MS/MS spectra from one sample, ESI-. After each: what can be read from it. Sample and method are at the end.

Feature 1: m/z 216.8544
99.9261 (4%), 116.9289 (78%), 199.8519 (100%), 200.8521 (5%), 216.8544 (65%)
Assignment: Reads as inorganic or metal-containing ion. (p = 0.80). Observed at 12.8 min. Collision energy 40.

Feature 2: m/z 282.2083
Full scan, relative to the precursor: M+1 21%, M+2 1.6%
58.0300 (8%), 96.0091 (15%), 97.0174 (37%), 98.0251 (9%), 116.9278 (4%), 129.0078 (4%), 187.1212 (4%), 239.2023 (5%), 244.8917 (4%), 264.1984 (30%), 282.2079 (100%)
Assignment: Mass differences fit H2O to 264.1984, HNCO to 239.2023. Tentatively the lipid FA 16:2;O2 amide (C16H29NO3, [M-H]-). (p = 0.61). Observed at 12.9 min. Collision energy 40.

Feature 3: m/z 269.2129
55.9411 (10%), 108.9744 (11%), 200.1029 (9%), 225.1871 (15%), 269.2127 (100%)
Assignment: Ion formula C16H29O3-; adduct and structure open. The spectrum may be mixed. Observed at 12.9 min. Collision energy 40.

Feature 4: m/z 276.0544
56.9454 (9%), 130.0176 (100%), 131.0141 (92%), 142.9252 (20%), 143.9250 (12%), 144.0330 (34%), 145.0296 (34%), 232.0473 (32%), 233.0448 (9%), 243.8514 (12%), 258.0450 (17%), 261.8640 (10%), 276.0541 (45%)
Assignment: Ranked ion formulas (unconfirmed): C13H11ClN3O2- (score 0.42, explains 57%). Observed at 12.9 min. Collision energy 40.

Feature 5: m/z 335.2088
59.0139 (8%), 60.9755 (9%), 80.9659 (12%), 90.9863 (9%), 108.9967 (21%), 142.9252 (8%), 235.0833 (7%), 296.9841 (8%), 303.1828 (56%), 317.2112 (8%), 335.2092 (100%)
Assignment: Mass differences fit CH4O to 303.1828. Ion formula probably C16H31O7-. Another ion of the same compound would help confirm this. The spectrum may be mixed. Observed at 12.8 min. Collision energy 40.

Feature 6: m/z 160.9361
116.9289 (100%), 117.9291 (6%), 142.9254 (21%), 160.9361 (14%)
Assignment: Reads as inorganic or metal-containing ion. (p = 0.80). Observed at 12.9 min. Collision energy 40.

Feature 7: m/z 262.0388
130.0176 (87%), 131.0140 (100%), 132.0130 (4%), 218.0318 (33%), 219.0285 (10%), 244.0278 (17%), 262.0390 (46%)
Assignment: Reads as metal adduct ion. (p = 0.60). Observed at 12.9 min. Collision energy 40.

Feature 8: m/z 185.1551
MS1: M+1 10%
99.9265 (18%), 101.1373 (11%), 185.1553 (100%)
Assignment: Ion formula C11H21O2-; adduct and structure open. A better scan would help confirm this. Observed at 12.9 min. Collision energy 40.

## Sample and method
MS platform: Thermo Q Exactive HF hybrid Orbitrap
Run type: pooled QC
Run details: material: Brain cortex; chromatography: Reversed phase; Thermo Hypersil GOLD aQ (100 x 2.1mm,1.9um)
Study: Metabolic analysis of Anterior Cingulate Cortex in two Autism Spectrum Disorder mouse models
